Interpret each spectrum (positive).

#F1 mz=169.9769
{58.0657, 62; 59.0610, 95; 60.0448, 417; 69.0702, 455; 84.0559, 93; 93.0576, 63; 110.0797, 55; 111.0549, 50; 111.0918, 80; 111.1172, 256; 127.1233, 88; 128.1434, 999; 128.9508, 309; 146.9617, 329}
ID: Probably not a sample metabolite as such: iron adduct ion, FeC4H6N2O2+. A better scan would help confirm this. (p = 0.87). RT 11.8 min.

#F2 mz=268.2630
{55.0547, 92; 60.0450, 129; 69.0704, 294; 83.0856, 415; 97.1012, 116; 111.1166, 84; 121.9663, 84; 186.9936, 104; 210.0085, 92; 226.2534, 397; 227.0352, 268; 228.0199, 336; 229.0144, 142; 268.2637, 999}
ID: Ion formula probably C17H34NO+. (p = 0.63). RT 11.8 min.
Peak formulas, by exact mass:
  55.0547 C4H7+
  60.0450 C2H6NO+
  69.0704 C5H9+
  83.0856 C6H11+
  97.1012 C7H13+
  111.1166 C8H15+
  226.2534 C15H32N+ loss of C2H2O
  268.2637 C17H34NO+ (precursor)
Possible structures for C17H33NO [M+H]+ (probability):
  30% N-[(E)-pentadec-2-enyl]acetamide, CCCCCCCCCCCCC=CCNC(C)=O
  70% something else

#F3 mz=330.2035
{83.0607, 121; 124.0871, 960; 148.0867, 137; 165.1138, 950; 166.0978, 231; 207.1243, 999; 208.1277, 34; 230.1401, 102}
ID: Ion formula probably C16H24N7O+. Another ion of the same compound would help confirm this. (p = 0.53). RT 11.8 min.
Peak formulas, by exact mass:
  83.0607 C4H7N2+
  124.0871 C6H10N3+
  148.0867 C8H10N3+
  165.1138 C8H13N4+
  166.0978 C8H12N3O+
  207.1243 C10H15N4O+
  230.1401 C12H16N5+

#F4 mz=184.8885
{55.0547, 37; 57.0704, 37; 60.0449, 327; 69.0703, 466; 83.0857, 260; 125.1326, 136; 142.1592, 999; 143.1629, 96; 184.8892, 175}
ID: Reads as inorganic or metal-containing ion. A better scan would help confirm this. (p = 0.75). RT 11.8 min.

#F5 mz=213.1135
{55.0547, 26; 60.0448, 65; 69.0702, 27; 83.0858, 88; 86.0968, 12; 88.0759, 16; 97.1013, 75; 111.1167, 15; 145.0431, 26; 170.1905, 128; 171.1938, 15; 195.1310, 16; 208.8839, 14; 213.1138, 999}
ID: Ion formula probably C12H13N4+. Another ion of the same compound would help confirm this. RT 11.8 min.

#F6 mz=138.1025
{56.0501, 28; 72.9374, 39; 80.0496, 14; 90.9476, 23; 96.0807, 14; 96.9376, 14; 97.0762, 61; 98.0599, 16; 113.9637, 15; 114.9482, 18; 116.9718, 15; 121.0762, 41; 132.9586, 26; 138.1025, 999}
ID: Composition C7H12N3+; not identified further. RT 11.8 min.

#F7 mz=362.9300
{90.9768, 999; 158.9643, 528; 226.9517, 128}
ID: Probably not a sample metabolite as such: salt cluster ion, C2H9O10SNa6+. (p = 0.97). RT 11.8 min.

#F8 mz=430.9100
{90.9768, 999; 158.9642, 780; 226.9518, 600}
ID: Reads as inorganic or metal-containing ion. (p = 0.80). RT 11.8 min.

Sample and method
Species: Mus musculus
Acquired on: Q Exactive
Study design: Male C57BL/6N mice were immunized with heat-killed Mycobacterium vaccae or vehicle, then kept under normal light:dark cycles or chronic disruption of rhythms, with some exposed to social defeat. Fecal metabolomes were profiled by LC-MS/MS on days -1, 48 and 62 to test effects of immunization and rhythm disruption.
Sample: treatment: vehicle (borate-buffered saline); latitude and longitude as deposited: 40.10 N, 107.25 W; social defeat: SD; setting: normal light:dark cycle; time: day 62; method: C18 reverse phase, positive mode, Q Exactive; material: feces; strain: C57BL/6N
Dataset: ONR Primary - Stool
Tags: GNPS, stool, sleep, metabolomics
